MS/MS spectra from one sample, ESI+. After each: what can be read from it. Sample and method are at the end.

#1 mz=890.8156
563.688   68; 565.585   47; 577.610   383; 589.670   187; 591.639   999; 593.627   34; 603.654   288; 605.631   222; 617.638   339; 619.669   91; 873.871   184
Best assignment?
Best ion formula, uncertain: C56H108NO6+. This scan alone may not settle the call. RT = 1712 s

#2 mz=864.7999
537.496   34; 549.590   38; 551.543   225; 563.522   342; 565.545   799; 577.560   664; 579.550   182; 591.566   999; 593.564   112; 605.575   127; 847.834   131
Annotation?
Best ion formula, uncertain: C54H106NO6+. This scan alone may not settle the call. RT = 1712 s

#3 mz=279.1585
149.023   999 <C8H5O3+>; 261.072   36
What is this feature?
Ion C16H23O4+, likely [M+H]+ of C16H22O4; structure open. Likely class: Benzene and substituted derivatives. Estimated probability 0.81. RT = 1712 s.
Candidates for C16H22O4 [M+H]+, with the chance of each: Diisobutyl phthalate, CC(C)COC(=O)c1ccccc1C(=O)OCC(C)C, p=32%; Dibutyl phthalate, CCCCOC(=O)c1ccccc1C(=O)OCCCC, p=10%; MEHP, CCCCC(CC)COC(=O)c1ccccc1C(=O)O, p=5%; Octyl hydrogen phthalate, CCCCCCCCOC(=O)c1ccccc1C(=O)O, p=5%; 2-Methyl butyl propyl phthalate, CCCOC(=O)c1ccccc1C(=O)OCC(C)CC, p=4%; not listed, p=44%

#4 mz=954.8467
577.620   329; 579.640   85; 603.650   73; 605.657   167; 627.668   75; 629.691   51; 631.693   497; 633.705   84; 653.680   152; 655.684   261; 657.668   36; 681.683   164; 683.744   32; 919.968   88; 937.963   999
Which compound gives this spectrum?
Best ion formula, uncertain: C61H112NO6+. RT = 1716 s

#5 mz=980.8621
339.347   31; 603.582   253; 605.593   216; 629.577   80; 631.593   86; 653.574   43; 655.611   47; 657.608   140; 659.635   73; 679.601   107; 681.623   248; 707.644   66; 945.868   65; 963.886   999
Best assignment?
Composition C63H114NO6+; not identified further. This scan alone may not settle the call. Much of the strong signal is not assigned to this ion. RT = 1717 s

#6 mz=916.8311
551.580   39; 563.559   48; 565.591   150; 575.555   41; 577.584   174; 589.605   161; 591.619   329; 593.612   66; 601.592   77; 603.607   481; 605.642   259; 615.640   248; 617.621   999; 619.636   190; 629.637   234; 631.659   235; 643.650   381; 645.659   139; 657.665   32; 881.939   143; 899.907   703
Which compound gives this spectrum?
Best ion formula, uncertain: C58H110NO6+. RT = 1717 s

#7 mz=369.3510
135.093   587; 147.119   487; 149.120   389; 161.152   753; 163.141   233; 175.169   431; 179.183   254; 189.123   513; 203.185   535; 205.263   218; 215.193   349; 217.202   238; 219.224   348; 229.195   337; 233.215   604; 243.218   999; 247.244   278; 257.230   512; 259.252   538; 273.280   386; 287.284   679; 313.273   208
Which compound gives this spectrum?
Best ion formula, uncertain: C27H45+. This scan alone may not settle the call. Much of the strong signal is not assigned to this ion. RT = 1719 s

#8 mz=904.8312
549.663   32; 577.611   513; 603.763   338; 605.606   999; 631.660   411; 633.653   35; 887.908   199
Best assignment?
Best ion formula, uncertain: C57H110NO6+. This scan alone may not settle the call. RT = 1719 s

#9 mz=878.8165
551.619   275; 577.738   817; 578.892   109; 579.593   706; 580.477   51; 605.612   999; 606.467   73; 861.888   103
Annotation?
Best ion formula, uncertain: C55H108NO6+. Estimated probability 0.76. RT = 1722 s

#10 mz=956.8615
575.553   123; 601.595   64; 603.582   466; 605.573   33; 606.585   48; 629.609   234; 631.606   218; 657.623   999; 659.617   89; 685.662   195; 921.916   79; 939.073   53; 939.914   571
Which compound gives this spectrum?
Best ion formula, uncertain: C61H114NO6+. RT = 1724 s

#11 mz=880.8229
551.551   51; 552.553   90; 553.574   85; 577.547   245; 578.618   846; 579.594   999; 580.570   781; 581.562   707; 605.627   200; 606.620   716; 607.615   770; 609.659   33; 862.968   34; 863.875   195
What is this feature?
Best ion formula, uncertain: C55H108NO6+. The selected precursor is its M+2 isotope peak. RT = 1727 s

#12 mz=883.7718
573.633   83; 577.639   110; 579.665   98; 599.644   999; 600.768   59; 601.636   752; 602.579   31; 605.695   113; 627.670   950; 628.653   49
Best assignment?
Composition C55H104NaO6+; not identified further. This scan alone may not settle the call. RT = 1727 s

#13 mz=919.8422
95.085   254 <C7H11+>; 96.088   42; 97.101   136 <C7H13+>; 107.086   49 <C8H11+>; 109.101   222 <C8H13+>; 111.117   58 <C8H15+>; 121.101   99 <C9H13+>; 123.117   56 <C9H15+>; 135.116   74 <C10H15+>; 137.133   54 <C10H17+>; 247.245   56; 265.253   176 <C18H33O+>; 266.257   46; 294.285   53; 591.533   260; 592.538   493; 603.534   133 <C39H71O4+>; 604.539   241; 619.566   478 <C40H75O4+>; 620.570   999; 631.566   185 <C41H75O4+>; 632.570   435
Best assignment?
Best ion formula, uncertain: C57H111N2O6+. Another ion of the same compound would help confirm this. Estimated probability 0.82. RT = 1729 s

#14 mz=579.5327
93.070   17; 95.085   554 <C7H11+>; 96.089   27; 97.101   240 <C7H13+>; 109.101   424 <C8H13+>; 111.117   106 <C8H15+>; 121.101   37 <C9H13+>; 123.117   226 <C9H15+>; 125.133   30 <C9H17+>; 135.117   34 <C10H15+>; 137.133   116 <C10H17+>; 149.133   17; 151.148   50 <C11H19+>; 165.164   29 <C12H21+>; 221.227   25 <C16H29+>; 239.237   146 <C16H31O+>; 249.258   27 <C18H33+>; 266.256   25; 267.269   74 <C18H35O+>; 579.534   999 <precursor>
Annotation?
Best ion formula, uncertain: C37H71O4+. RT = 1730 s

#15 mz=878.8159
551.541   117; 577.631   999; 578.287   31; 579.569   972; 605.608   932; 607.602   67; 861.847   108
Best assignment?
Best ion formula, uncertain: C55H108NO6+. This scan alone may not settle the call. RT = 1731 s

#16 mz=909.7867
597.513   47; 599.540   221 <C40H71O3+>; 601.560   72; 603.604   66 <C39H80NaO2+>; 605.591   104; 625.567   661; 626.589   53; 627.573   999 <C42H75O3+>; 628.558   74; 631.610   32; 653.583   301 <C42H78NaO3+>; 655.625   66 <C41H83O5+>
Annotation?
Ion C57H106NaO6+, likely [M+Na]+ of C57H106O6; structure open. Likely class: Glycerolipids. This scan alone may not settle the call. Estimated probability 0.89. RT = 1732 s

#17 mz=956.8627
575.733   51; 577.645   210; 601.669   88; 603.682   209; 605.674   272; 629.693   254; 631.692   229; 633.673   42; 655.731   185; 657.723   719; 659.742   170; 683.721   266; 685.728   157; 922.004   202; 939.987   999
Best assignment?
Best ion formula, uncertain: C61H114NO6+. RT = 1733 s

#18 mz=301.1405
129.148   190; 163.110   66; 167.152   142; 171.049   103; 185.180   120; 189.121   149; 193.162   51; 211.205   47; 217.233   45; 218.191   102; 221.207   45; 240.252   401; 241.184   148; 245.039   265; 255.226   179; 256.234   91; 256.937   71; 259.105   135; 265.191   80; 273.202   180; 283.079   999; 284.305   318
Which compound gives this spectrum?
Composition C16H22NaO4+; not identified further. Another ion of the same compound would help confirm this. Much of the strong signal is not assigned to this ion. RT = 1734 s

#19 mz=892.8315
565.578   178; 577.580   400; 579.594   39; 591.633   689; 593.592   999; 605.624   659 <C41H81O2+>; 619.630   481; 621.629   38; 875.866   132; 892.826   33 <precursor>
What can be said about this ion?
Composition C56H110NO6+; not identified further. Likely class: Glycerolipids. This scan alone may not settle the call. Estimated probability 0.98. RT = 1737 s

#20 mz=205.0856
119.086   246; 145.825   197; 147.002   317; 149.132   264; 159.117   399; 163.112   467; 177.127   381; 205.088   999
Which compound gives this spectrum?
Composition C12H13O3+; not identified further. This scan alone may not settle the call. RT = 1738 s

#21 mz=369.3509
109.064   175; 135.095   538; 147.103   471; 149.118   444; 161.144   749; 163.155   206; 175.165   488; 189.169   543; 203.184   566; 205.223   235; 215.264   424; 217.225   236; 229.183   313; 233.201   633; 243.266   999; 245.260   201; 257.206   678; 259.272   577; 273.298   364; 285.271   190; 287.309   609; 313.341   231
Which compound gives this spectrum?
Best ion formula, uncertain: C27H45+. This scan alone may not settle the call. Much of the strong signal is not assigned to this ion. RT = 1739 s

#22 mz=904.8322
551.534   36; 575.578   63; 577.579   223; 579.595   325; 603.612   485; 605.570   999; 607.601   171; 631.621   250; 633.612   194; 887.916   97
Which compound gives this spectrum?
Best ion formula, uncertain: C57H110NO6+. RT = 1740 s

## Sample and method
Organism or sample type: Homo sapiens
Instrument: LTQ Orbitrap Velos
Time: 8 h
Treatment: Ebola virus infection
Extract: chloroform/methanol lipid phase (MPLEx)
Method: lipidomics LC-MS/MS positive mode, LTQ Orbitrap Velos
Material: hepatocarcinoma cell line cells
Project: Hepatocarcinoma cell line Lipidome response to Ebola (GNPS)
Keywords: omics, lipidomics, Ebola
